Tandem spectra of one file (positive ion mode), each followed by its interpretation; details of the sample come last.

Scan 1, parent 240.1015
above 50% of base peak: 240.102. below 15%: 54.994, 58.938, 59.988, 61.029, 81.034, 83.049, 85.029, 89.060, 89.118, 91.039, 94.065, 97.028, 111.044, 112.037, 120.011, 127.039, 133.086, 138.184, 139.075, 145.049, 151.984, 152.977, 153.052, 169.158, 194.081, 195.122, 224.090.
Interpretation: Small ions: 133.086 C6H13O3+, 97.028 C5H5O2+, 94.065 C6H8N+, 91.039 C3H7O3+, 89.060 C4H9O2+, 85.029 C4H5O2+, 83.049 C5H7O+, 81.034 C5H5O+, 61.029 C2H5O2+. Commonly read as 133.086 (polyethylene glycol unit), 89.060 (polyethylene glycol unit), though other structures fit. Eluted at 0.5 min.

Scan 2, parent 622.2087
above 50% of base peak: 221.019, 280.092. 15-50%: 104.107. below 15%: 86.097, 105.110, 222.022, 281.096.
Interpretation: Small ions: 104.107 C5H14NO+, 86.097 C5H12N+. Commonly read as 104.107 (choline), though other structures fit. Eluted at 0.4 min.

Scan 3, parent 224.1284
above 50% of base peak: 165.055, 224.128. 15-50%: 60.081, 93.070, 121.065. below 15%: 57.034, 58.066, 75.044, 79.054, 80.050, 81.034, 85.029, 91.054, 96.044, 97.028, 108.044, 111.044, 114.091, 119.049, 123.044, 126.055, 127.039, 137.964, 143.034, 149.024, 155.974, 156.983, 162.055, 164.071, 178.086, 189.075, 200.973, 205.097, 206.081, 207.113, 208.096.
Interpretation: Best ion formula, uncertain: C12H18NO3+. (p = 0.83). Eluted at 0.4 min.
Peak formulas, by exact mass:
  224.128 = C12H18NO3+ precursor
  208.096 = C11H14NO3+ loss of CH4
  178.086 = C10H12NO2+ loss of C2H6O
  165.055 = C9H9O3+ loss of C3H9N
  164.071 = C9H10NO2+ loss of C3H8O
  162.055 = C9H8NO2+ loss of C3H10O
  127.039 = C6H7O3+ loss of C6H11N
  126.055 = C6H8NO2+ loss of C6H10O
  123.044 = C7H7O2+ loss of C5H11NO
  121.065 = C8H9O+ loss of C4H9NO2
  119.049 = C8H7O+ loss of C4H11NO2
  114.091 = C6H12NO+ loss of C6H6O2
  111.044 = C6H7O2+ loss of C6H11NO
  108.044 = C6H6NO+ loss of C6H12O2
  97.028 = C5H5O2+ loss of C7H13NO
  96.044 = C5H6NO+ loss of C7H12O2
  93.070 = C7H9+ loss of C5H9NO3
  91.054 = C7H7+ loss of C5H11NO3
  85.029 = C4H5O2+ loss of C8H13NO
  81.034 = C5H5O+ loss of C7H13NO2
  80.050 = C5H6N+ loss of C7H12O3
  79.054 = C6H7+ loss of C6H11NO3
  75.044 = C3H7O2+ loss of C9H11NO
  60.081 = C3H10N+ loss of C9H8O3
  58.066 = C3H8N+ loss of C9H10O3
  57.034 = C3H5O+ loss of C9H13NO2

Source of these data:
Species: Homo sapiens
Instrument: Q Exactive
Sample: material: human milk
